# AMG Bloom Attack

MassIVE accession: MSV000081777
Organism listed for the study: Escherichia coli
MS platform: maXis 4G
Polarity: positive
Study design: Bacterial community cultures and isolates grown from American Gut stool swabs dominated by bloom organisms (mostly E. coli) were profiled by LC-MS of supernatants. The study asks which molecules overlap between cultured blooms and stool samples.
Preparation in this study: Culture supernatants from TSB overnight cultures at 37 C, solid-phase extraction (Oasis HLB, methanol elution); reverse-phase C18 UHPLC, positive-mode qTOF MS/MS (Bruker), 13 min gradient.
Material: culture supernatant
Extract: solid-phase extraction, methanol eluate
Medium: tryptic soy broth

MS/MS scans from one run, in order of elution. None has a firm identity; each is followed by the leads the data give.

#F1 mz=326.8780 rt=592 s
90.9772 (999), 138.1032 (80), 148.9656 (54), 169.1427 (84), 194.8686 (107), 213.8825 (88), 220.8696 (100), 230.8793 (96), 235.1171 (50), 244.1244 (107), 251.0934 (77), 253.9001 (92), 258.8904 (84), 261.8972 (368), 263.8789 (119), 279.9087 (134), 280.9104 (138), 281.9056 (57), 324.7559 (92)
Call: Reads as salt cluster ion (C2H6O6Cl2Na4K+). This scan alone may not settle the call.

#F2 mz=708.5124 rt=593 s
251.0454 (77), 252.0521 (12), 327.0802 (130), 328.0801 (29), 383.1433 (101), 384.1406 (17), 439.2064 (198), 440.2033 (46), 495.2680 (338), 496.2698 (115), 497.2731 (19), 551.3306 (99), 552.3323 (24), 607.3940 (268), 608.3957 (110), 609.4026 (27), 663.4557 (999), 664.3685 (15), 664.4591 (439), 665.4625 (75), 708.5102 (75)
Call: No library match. Candidate ion formulas, none certain: C37H75NO9P+ (98% of fragment height). Precursor loses C2H7N to 663.4557.

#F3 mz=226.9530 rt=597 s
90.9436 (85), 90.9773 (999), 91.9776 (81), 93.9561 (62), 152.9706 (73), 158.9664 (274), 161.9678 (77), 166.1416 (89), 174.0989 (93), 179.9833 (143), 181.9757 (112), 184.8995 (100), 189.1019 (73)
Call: Reads as inorganic or metal-containing ion.

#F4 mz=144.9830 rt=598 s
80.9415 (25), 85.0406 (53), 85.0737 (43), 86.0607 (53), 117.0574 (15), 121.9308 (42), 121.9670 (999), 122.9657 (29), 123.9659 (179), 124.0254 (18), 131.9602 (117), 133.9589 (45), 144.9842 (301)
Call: Reads as inorganic or metal-containing ion.

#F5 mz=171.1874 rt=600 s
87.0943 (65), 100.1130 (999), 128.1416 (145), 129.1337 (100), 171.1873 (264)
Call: C10H23N2+; most likely C10H22N2 as [M+H]+. No structure assigned. This scan alone may not settle the call.
Fragment ions: m/z 100.1130 C6H14N+ (loss of C4H9N); m/z 128.1416 C8H18N+ (loss of C2H5N)

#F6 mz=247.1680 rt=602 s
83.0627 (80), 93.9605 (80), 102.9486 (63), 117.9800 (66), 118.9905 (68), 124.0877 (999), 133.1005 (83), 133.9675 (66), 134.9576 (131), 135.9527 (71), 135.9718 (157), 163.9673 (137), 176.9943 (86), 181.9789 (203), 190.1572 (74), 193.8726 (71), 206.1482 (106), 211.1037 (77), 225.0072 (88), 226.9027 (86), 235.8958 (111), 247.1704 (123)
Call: The ion is C12H19N6+. This scan alone may not settle the call.
Fragment ions: m/z 124.0877 C6H10N3+

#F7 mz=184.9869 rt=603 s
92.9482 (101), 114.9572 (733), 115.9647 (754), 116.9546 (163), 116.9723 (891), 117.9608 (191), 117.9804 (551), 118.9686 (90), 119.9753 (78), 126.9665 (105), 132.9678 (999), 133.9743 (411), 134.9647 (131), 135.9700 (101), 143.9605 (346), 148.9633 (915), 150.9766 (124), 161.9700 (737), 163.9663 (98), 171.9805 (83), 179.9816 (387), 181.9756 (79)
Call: Reads as inorganic or metal-containing ion. This scan alone may not settle the call.

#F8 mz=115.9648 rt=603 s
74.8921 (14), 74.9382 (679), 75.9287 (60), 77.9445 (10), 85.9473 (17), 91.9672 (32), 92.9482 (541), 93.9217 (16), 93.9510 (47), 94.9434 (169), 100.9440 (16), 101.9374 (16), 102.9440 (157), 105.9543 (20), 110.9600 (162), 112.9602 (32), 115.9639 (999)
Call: Reads as inorganic or metal-containing ion.
